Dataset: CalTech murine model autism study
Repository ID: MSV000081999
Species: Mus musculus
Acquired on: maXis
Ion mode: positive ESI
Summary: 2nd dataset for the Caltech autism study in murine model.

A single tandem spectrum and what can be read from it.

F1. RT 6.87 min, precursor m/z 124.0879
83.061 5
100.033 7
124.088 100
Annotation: Ion formula probably C6H10N3+. A better scan would help confirm this.
